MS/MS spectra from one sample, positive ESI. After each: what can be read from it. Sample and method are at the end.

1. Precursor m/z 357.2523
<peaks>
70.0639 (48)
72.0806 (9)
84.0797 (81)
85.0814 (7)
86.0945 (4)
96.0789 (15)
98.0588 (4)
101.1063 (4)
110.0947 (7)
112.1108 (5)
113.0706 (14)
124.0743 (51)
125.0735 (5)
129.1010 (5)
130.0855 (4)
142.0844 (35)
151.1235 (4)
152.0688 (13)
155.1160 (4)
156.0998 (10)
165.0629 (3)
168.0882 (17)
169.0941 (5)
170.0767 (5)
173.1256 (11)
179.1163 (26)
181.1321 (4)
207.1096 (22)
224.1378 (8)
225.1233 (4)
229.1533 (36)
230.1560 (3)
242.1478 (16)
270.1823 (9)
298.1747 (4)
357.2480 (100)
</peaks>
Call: Fragments with one fitting formula: 113.0706 C5H9N2O+, 110.0947 C7H12N+, 84.0797 C5H10N+, 72.0806 C4H10N+, 70.0639 C4H8N+. Often a marker: 84.0797 (lysine or pipecolate immonium), 70.0639 (proline immonium); isomers are possible. Candidate ion formulas, none certain: C17H33N4O4+, score 0.12. tR 0.2 min.

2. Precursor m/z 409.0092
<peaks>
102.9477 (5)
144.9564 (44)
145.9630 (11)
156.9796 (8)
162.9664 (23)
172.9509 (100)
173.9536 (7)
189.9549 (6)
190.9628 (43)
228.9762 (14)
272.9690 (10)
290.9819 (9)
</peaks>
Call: Reads as inorganic or metal-containing ion. tR 0.5 min.

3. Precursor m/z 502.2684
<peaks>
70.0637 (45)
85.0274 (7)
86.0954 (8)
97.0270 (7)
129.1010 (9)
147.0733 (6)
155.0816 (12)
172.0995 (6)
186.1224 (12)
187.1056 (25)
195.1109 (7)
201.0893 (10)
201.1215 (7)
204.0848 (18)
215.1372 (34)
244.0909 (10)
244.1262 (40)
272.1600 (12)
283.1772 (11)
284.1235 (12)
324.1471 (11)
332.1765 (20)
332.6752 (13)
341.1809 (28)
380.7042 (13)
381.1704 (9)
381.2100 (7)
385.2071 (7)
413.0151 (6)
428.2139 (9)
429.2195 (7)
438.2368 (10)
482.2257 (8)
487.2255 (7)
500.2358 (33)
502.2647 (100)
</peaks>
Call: Fragments with one fitting formula: 86.0954 C5H12N+, 85.0274 C4H5O2+, 70.0637 C4H8N+. Often a marker: 86.0954 (leucine or isoleucine immonium), 70.0637 (proline immonium); isomers are possible. tR 2.6 min.

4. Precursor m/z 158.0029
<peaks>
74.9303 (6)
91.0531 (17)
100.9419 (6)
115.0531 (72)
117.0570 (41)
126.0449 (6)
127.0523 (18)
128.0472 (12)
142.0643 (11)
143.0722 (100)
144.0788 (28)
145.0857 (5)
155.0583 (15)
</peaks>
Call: No annotation. tR 2.7 min.

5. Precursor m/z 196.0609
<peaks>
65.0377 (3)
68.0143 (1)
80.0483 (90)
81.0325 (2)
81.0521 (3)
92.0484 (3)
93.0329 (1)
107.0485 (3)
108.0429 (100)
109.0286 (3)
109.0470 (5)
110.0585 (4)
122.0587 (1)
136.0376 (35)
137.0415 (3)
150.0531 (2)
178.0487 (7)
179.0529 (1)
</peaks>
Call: Mass differences fit C2H4O2 to 136.0376. Main product ions: 178.0487 C9H8NO3+, 136.0376 C7H6NO2+, 108.0429 C6H6NO+, 80.0483 C5H6N+. Likely N-Acetyl Mesalazine, CC(=O)Nc1ccc(O)c(C(=O)O)c1 (C9H9NO4, [M+H]+). tR 3.0 min.
Chance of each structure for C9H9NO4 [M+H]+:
- N-Acetyl Mesalazine, CC(=O)Nc1ccc(O)c(C(=O)O)c1, p=0.83
- other, p=0.17

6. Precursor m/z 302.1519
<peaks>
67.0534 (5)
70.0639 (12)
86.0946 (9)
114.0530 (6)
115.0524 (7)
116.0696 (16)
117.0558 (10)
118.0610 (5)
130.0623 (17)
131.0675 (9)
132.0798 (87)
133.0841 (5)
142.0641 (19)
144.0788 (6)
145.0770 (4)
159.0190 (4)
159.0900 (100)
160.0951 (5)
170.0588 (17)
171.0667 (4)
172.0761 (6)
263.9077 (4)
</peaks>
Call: [M+H]+ of C16H19N3O3; probably trp-pro, NC(Cc1c[nH]c2ccccc12)C(=O)N1CCCC1C(=O)O or a near isomer. tR 3.3 min.
Chance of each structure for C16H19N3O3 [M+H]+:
- trp-pro, NC(Cc1c[nH]c2ccccc12)C(=O)N1CCCC1C(=O)O, p=0.83
- other, p=0.17

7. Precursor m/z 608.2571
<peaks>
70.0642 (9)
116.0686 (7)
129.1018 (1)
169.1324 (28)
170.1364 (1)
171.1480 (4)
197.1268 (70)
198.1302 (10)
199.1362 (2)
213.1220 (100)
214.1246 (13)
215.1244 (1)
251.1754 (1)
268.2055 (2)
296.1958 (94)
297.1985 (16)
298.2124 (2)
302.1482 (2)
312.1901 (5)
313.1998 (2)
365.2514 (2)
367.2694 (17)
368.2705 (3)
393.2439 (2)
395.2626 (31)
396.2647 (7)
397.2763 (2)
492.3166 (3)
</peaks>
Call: Fragments with one fitting formula: 169.1324 C9H17N2O+, 116.0686 C5H10NO2+, 70.0642 C4H8N+. tR 3.3 min.

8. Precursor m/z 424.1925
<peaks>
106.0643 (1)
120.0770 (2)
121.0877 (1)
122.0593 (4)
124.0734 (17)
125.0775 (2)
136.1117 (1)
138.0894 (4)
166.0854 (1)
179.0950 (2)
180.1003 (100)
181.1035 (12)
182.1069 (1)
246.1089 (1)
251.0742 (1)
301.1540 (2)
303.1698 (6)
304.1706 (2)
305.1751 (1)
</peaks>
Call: Candidate ion formulas, none certain: C20H30N3O5S+, score 0.13. tR 3.9 min.

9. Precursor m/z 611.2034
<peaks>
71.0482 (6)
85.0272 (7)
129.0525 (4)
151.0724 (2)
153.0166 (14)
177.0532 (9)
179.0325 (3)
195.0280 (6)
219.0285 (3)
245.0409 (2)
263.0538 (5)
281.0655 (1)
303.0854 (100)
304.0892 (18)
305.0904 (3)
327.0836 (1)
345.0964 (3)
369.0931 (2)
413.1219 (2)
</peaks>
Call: Main product ions: 303.0854 C16H15O6+, 153.0166 C7H5O4+. [M+H]+ of C28H34O15; a weak lead is Hesperidin, COc1ccc(C2CC(=O)c3c(O)cc(OC4OC(COC5OC(C)C(O)C(O)C5O)C(O)C(O)C4O)cc3O2)cc1O or something close to it. tR 3.9 min.
Chance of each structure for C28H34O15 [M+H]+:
- Hesperidin, COc1ccc(C2CC(=O)c3c(O)cc(OC4OC(COC5OC(C)C(O)C(O)C5O)C(O)C(O)C4O)cc3O2)cc1O, p=0.52
- Neohesperidin, COc1ccc(C2CC(=O)c3c(O)cc(OC4OC(CO)C(O)C(O)C4OC4OC(C)C(O)C(O)C4O)cc3O2)cc1O, p=0.15
- other, p=0.33

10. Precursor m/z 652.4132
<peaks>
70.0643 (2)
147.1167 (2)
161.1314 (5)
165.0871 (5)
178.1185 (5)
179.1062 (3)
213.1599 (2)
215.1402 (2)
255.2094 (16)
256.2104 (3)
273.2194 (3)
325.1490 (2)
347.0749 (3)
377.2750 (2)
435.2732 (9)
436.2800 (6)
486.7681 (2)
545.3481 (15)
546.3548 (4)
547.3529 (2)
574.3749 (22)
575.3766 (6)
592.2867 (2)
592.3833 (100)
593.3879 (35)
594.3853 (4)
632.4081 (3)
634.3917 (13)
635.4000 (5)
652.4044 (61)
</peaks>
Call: Mass differences fit H2O to 634.3917, C2H4O2 to 592.3833. tR 4.0 min.

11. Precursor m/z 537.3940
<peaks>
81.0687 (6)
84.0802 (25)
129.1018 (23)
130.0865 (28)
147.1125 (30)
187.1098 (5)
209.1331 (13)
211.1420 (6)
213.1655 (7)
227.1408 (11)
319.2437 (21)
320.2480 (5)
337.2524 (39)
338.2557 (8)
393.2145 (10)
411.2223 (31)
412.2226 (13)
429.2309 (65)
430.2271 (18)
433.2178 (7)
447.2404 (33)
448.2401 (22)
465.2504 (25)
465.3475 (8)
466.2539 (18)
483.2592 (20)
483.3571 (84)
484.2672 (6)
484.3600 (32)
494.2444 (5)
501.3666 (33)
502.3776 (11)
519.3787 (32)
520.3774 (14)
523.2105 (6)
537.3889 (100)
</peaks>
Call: Mass differences fit 2 H2O to 501.3666. Fragments with one fitting formula: 129.1018 C6H13N2O+, 84.0802 C5H10N+, 81.0687 C6H9+. Often a marker: 84.0802 (lysine or pipecolate immonium); isomers are possible. tR 4.5 min.

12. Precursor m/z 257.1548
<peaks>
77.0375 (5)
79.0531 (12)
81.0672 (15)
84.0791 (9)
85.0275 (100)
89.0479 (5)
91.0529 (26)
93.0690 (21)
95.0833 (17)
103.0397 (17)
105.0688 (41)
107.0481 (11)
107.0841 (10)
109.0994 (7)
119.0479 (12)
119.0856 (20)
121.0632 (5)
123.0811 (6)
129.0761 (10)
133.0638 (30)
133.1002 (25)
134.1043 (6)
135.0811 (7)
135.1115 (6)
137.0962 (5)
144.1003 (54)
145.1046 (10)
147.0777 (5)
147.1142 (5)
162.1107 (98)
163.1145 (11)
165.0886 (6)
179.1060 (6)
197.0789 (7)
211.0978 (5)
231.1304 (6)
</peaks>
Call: Fragments with one fitting formula: 107.0841 C8H11+, 93.0690 C7H9+, 85.0275 C4H5O2+, 84.0791 C5H10N+, 79.0531 C6H7+. tR 4.9 min.

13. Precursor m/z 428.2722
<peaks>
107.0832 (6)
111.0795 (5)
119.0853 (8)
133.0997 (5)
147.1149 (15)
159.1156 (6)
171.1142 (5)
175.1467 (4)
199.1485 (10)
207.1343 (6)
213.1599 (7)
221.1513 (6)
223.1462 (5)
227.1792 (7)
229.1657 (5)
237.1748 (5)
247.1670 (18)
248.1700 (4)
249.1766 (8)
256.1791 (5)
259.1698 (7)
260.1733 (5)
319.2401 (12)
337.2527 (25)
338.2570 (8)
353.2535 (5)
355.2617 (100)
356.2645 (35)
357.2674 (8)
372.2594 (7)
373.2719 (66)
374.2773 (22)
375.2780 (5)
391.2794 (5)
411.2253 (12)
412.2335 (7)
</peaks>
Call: Fragments with one fitting formula: 159.1156 C12H15+, 147.1149 C11H15+, 119.0853 C9H11+. tR 5.1 min.

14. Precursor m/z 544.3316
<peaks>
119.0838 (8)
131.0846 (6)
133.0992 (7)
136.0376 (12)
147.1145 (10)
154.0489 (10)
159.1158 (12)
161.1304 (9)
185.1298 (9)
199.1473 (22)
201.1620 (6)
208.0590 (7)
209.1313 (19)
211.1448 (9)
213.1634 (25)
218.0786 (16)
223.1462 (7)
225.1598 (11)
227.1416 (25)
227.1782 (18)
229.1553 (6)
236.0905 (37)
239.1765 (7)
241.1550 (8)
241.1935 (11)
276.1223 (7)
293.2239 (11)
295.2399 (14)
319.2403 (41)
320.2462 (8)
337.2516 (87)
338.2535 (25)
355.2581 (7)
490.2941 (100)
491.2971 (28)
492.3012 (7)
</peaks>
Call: Mass differences fit 3 H2O to 490.2941. Assigned ions: 319.2403 C24H31+, 236.0905 C12H14NO4+. Likely formula C31H45NO7 ([M+H]+, ion C31H46NO7+). tR 5.1 min.

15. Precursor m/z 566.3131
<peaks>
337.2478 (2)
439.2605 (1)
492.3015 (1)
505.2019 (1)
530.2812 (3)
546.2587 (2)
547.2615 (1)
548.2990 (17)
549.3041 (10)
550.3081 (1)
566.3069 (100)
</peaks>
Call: Mass differences fit 2 H2O to 530.2812. Likely formula C31H45NO7 ([M+Na]+, ion C31H45NNaO7+). tR 5.1 min.

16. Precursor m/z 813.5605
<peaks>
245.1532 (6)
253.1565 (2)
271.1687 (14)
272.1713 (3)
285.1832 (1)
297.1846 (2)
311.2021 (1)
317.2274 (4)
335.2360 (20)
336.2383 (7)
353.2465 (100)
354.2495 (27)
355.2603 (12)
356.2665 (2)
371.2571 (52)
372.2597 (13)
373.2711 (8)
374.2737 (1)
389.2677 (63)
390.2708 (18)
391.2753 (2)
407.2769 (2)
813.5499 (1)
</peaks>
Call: Ion formula C48H77O10+; adduct and structure open. A better scan would help confirm this. tR 5.1 min.

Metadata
Organism or sample type: Homo sapiens
MS platform: maXis
Run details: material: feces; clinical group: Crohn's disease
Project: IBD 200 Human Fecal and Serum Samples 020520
